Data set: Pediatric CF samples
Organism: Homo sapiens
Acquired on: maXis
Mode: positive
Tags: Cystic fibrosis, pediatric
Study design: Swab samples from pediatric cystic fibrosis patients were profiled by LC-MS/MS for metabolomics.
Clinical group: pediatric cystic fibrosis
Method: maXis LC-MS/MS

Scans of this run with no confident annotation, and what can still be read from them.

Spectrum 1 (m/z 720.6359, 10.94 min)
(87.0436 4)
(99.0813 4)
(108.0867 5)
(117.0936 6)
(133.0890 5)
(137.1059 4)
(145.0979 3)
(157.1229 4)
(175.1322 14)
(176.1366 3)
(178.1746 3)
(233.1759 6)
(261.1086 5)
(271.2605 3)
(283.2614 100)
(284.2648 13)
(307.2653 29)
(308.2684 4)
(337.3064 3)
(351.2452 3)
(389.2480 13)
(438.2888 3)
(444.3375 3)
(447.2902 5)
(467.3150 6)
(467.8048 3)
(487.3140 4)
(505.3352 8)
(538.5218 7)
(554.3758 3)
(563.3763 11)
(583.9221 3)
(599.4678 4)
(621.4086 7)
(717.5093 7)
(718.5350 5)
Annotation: Tentative composition C41H86NO8+. This scan alone may not settle the call.
Ranked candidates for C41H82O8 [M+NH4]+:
- CCCCCCCCCCCCCCCC(=O)OCCOCCOCCOCCOCCOCCOCCCCCCCCCCCCC: 28%
- none of these: 72%
Peak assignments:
- 87.0436 C4H7O2+
- 175.1322 C9H19O3+
- 283.2614 C18H35O2+

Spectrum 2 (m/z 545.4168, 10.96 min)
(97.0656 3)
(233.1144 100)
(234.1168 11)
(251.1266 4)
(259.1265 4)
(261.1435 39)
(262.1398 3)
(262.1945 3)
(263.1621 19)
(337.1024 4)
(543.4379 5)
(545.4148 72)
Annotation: Ion C32H58NaO5+, likely [M+Na]+ of C32H58O5; structure open. This scan alone may not settle the call.
Peak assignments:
- 233.1144 C12H18NaO3+
- 545.4148 C32H58NaO5+ precursor

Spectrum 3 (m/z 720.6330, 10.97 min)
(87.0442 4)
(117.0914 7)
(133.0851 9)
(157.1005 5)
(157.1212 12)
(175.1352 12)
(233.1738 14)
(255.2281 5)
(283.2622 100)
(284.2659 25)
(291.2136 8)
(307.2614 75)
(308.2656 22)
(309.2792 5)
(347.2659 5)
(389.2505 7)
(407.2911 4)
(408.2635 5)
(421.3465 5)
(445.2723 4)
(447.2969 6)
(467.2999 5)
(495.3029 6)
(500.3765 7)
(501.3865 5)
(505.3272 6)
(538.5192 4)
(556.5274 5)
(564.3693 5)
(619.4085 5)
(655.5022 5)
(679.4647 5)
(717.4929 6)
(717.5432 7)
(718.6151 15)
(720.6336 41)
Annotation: Tentatively CCCCCCCCCCCCCCCC(=O)OCCOCCOCCOCCOCCOCCOCCCCCCCCCCCCC or a related isomer (C41H82O8, [M+NH4]+). This scan alone may not settle the call.
Ranked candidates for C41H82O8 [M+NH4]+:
- CCCCCCCCCCCCCCCC(=O)OCCOCCOCCOCCOCCOCCOCCCCCCCCCCCCC: 59%
- none of these: 41%
Peak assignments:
- 87.0442 C4H7O2+
- 117.0914 C6H13O2+
- 157.1005 C12H13+
- 157.1212 C9H17O2+
- 175.1352 C12H17N+•
- 233.1738 C12H25O4+
- 283.2622 C18H35O2+
- 307.2614 C20H35O2+
- 309.2792 C20H37O2+
- 389.2505 C20H37O7+
- 556.5274 C34H70NO4+ (loss of C7H16O4)
- 720.6336 C41H86NO8+ precursor

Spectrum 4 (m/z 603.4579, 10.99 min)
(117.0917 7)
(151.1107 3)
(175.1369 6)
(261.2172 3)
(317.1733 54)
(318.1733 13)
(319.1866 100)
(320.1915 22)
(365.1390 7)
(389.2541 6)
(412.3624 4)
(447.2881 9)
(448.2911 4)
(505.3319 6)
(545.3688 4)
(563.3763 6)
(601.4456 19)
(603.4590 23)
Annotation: Tentative composition C35H64NaO6+.

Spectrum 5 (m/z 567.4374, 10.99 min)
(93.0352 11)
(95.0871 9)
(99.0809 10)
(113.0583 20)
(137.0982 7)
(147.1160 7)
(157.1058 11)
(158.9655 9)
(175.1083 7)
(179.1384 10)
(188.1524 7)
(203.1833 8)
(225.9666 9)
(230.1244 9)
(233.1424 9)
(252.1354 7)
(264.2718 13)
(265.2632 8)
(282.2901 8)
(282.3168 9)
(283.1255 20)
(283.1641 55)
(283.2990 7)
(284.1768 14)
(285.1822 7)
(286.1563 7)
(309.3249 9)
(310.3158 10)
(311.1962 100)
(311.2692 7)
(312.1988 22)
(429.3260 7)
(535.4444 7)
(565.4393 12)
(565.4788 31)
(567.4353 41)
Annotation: Tentative composition C35H60NaO4+.

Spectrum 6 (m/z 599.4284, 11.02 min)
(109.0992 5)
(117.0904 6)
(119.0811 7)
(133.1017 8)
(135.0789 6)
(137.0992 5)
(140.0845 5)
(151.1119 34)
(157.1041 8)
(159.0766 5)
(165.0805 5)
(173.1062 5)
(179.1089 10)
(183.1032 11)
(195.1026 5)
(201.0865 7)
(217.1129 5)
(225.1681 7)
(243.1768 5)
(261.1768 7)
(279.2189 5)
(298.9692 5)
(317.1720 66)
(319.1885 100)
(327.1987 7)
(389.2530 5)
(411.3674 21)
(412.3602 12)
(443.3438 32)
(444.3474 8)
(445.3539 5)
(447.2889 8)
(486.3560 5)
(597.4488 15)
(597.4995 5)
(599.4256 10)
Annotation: Small ions: 151.1119 C10H15O+, 119.0811 C4H11N2O2+.

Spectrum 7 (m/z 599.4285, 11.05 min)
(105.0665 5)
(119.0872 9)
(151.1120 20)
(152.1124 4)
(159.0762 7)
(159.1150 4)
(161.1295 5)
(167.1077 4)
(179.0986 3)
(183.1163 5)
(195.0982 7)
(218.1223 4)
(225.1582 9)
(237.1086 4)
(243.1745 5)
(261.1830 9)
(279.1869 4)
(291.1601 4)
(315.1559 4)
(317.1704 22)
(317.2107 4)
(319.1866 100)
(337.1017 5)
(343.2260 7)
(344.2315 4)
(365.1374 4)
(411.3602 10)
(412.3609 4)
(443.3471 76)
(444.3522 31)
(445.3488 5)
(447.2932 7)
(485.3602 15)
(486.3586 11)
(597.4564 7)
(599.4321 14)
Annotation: Tentative composition C37H59O6+. This scan alone may not settle the call. Some main peaks are unassigned, so the spectrum may be mixed.

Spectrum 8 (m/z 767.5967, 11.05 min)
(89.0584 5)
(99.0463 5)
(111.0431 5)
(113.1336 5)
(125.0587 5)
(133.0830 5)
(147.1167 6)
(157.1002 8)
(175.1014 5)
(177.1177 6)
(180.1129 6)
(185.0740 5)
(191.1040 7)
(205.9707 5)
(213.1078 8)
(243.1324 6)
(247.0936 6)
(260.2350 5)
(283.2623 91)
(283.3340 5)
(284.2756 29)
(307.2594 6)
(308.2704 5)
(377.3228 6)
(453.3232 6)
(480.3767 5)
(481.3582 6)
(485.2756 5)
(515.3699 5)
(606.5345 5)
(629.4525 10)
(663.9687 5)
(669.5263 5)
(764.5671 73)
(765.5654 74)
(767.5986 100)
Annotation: Small ions: 157.1002 C12H13+, 147.1167 C11H15+.

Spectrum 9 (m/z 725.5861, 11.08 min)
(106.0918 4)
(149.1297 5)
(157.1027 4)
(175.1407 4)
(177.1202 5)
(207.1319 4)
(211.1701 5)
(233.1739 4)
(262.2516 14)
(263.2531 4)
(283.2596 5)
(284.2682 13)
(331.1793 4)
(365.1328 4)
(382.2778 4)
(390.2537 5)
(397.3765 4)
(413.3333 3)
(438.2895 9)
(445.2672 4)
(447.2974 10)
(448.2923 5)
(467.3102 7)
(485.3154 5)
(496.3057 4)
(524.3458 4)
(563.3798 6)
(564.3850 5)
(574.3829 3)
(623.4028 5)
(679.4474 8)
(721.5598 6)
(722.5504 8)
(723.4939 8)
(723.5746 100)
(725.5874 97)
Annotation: Tentative composition C41H82NaO8+. Another ion of the same compound would help confirm this.

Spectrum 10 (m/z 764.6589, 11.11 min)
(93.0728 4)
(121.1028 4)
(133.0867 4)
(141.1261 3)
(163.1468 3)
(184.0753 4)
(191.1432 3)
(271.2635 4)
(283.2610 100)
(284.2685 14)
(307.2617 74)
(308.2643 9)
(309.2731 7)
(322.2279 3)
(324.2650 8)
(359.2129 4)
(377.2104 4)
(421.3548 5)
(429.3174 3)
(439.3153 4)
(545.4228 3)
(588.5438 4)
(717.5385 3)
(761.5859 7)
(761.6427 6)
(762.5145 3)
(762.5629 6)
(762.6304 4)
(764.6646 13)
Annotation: Tentative composition C43H90NO9+.
Ranked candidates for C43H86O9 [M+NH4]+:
- CCCCCCCCCCCCCCCC(=O)OCCOCCOCCOCCOCCOCCOCCOCCCCCCCCCCCCC: 48%
- none of these: 52%
Peak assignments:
- 184.0753 C12H10NO+
- 283.2610 C18H35O2+
- 307.2617 C20H35O2+
- 764.6646 C43H90NO9+ precursor

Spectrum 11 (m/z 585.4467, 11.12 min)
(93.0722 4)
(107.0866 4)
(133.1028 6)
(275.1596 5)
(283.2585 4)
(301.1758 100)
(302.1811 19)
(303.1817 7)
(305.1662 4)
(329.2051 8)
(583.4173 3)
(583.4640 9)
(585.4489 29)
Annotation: Tentative composition C37H61O5+. This scan alone may not settle the call. Some main peaks are unassigned, so the spectrum may be mixed.

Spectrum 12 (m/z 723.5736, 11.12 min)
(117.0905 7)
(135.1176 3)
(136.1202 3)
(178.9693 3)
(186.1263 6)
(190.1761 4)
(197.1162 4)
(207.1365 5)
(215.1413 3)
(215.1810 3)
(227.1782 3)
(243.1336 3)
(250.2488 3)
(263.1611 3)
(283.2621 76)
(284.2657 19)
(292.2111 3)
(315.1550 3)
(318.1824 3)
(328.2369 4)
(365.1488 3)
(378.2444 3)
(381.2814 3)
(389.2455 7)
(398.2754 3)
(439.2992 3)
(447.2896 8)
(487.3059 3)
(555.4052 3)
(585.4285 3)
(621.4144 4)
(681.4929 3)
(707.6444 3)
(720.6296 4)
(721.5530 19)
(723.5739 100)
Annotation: Tentative composition C43H79O8+.
Peak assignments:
- 117.0905 C6H13O2+
- 197.1162 C11H17O3+
- 207.1365 C13H19O2+
- 227.1782 C17H23+
- 283.2621 C18H35O2+
- 389.2455 C27H33O2+
- 723.5739 C43H79O8+ precursor

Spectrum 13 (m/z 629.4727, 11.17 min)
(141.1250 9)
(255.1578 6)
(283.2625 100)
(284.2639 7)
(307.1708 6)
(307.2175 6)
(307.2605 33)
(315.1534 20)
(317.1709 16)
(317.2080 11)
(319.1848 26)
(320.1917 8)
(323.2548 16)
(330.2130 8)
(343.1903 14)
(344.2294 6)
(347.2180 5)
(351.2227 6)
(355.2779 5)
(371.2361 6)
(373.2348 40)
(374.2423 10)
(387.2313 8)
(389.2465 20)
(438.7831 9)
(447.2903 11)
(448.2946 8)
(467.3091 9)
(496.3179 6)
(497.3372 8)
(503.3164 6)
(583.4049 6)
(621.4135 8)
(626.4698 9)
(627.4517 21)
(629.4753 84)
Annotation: Tentative composition C37H66NaO6+.
Peak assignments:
- 255.1578 C14H23O4+
- 283.2625 C18H35O2+
- 307.2605 C18H36NaO2+
- 317.1709 C17H26NaO4+
- 317.2080 C18H30NaO3+
- 323.2548 C18H36NaO3+
- 347.2180 C19H32NaO4+
- 373.2348 C21H34NaO4+
- 374.2423 C21H35NaO4+•
- 629.4753 C37H66NaO6+ precursor

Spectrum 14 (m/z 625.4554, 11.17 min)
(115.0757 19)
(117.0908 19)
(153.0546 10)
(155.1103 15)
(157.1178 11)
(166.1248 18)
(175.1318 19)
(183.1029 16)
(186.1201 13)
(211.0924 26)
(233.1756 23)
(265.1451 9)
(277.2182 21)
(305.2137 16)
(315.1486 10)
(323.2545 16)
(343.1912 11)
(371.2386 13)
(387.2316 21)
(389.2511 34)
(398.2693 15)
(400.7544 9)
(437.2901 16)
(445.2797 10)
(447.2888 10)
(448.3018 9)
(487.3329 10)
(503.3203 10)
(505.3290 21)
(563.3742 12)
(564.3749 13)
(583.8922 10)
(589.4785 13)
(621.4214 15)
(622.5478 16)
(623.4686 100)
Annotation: Neutral losses: HCl to 589.4785. Small ions: 153.0546 C8H9O3+, 117.0908 C6H13O2+, 115.0757 C6H11O2+.

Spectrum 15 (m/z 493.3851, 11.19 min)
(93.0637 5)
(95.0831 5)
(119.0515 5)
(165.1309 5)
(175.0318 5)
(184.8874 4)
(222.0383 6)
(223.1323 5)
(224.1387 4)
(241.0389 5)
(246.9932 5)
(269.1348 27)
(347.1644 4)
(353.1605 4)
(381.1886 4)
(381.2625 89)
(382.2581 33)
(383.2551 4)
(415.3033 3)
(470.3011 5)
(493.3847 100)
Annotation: Tentative composition C28H54NaO5+. This scan alone may not settle the call.

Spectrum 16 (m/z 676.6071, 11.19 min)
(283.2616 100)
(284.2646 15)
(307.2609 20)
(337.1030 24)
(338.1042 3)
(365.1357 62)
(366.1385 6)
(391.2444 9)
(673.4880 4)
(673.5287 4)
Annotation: Likely CCCCCCCCCCCCCCCC(=O)OCCOCCOCCOCCOCCOCCCCCCCCCCCCC or a close isomer (C39H78O7, [M+NH4]+).
Ranked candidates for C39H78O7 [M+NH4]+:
- CCCCCCCCCCCCCCCC(=O)OCCOCCOCCOCCOCCOCCCCCCCCCCCCC: 71%
- none of these: 29%
Peak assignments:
- 283.2616 C18H35O2+
- 307.2609 C20H35O2+
